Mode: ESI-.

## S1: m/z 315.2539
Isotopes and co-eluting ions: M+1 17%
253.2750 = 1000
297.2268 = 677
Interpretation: Tentative composition C18H35O4-. Much of the strong signal is not assigned to this ion. Elutes at 101.4 min. Collision energy 35.

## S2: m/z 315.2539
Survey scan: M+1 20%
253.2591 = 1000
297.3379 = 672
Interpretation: Tentative composition C18H35O4-. Much of the strong signal is not assigned to this ion. Elutes at 102.0 min. Collision energy 35.

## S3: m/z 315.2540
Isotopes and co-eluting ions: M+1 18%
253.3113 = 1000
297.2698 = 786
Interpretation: Tentative composition C18H35O4-. Much of the strong signal is not assigned to this ion. Elutes at 101.3 min. Collision energy 35.

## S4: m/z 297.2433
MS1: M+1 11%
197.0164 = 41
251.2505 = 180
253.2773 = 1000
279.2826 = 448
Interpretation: Tentative composition C18H33O3-. Much of the strong signal is not assigned to this ion. Elutes at 101.3 min. Collision energy 35.

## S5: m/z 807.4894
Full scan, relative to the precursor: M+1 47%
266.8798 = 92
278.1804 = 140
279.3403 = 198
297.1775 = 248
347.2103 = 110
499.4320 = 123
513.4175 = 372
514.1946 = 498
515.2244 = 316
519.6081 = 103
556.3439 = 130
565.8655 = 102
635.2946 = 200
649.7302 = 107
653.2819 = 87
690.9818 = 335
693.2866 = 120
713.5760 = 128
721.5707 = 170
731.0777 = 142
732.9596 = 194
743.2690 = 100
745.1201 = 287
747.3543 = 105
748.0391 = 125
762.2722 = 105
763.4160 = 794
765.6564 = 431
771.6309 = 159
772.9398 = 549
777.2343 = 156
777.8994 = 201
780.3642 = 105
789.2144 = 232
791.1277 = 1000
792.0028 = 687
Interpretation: Tentative composition C44H71O13-. Much of the strong signal is not assigned to this ion. Elutes at 101.9 min. Collision energy 35.

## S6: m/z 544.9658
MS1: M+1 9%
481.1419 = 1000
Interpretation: Reads as inorganic or metal-containing ion. A better scan would help confirm this. Elutes at 100.8 min. Collision energy 35.

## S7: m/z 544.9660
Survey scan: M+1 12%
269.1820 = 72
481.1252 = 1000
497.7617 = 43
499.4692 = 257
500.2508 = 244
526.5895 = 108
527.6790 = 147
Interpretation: Reads as inorganic or metal-containing ion. A better scan would help confirm this. Elutes at 101.4 min. Collision energy 35.

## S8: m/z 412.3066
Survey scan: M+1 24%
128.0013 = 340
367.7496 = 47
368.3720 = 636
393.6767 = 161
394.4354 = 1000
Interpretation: Tentative composition C23H42NO5-. A better scan would help confirm this. Much of the strong signal is not assigned to this ion. Elutes at 100.9 min. Collision energy 35.

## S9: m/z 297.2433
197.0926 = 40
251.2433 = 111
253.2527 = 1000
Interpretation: C18H33O3-; most likely C18H34O3 as [M-H]-. No structure assigned. Elutes at 101.4 min. Collision energy 35.
Chance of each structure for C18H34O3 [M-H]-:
- 9% 2-Oxooctadecanoic acid, CCCCCCCCCCCCCCCCC(=O)C(=O)O
- 5% 3-oxooctadecanoic acid, CCCCCCCCCCCCCCCC(=O)CC(=O)O
- 5% 4-Oxooctadecanoic acid, CCCCCCCCCCCCCCC(=O)CCC(=O)O
- 81% none of these

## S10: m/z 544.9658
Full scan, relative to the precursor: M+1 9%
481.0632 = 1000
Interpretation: Reads as inorganic or metal-containing ion. A better scan would help confirm this. Elutes at 100.8 min. Collision energy 35.

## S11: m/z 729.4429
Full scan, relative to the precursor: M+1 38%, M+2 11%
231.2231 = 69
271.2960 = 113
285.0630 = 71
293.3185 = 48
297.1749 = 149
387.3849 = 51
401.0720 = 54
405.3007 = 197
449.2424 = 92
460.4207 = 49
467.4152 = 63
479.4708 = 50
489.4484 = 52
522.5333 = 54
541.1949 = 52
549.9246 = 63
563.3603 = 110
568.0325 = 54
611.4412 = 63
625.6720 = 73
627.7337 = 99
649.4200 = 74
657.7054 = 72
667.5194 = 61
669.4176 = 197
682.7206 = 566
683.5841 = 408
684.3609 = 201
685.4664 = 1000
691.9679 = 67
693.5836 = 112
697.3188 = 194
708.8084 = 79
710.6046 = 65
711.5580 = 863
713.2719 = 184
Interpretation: Tentative composition C38H65O13-. Much of the strong signal is not assigned to this ion. Elutes at 101.7 min. Collision energy 35.

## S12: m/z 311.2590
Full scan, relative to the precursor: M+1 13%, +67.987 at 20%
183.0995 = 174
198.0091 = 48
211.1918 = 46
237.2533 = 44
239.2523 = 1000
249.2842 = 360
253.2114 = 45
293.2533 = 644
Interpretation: The ion is C19H35O3-. A better scan would help confirm this. Much of the strong signal is not assigned to this ion. Elutes at 101.5 min. Collision energy 35.

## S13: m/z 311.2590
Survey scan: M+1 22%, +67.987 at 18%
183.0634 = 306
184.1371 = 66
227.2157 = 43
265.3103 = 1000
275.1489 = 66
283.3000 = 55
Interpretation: Tentative composition C19H35O3-. Much of the strong signal is not assigned to this ion. Elutes at 101.6 min. Collision energy 35.

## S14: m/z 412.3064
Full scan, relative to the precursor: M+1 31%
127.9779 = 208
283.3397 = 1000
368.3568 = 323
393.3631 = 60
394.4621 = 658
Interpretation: Tentative composition C23H42NO5-. A better scan would help confirm this. Much of the strong signal is not assigned to this ion. Elutes at 101.0 min. Collision energy 35.

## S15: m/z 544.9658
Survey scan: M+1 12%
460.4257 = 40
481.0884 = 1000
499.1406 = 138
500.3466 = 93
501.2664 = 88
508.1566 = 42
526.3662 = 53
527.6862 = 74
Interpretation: Reads as inorganic or metal-containing ion. A better scan would help confirm this. Elutes at 101.5 min. Collision energy 35.

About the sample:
Listed for the study as a whole: Petroselinum crispum, blank sample
Instrument: LTQ-FT (Thermo Fisher Scientific)
Sample metadata: organism: Petroselinum crispum; cultivar: Paramount; tissue: shoot
Data set: LC-MS analysis of parsley
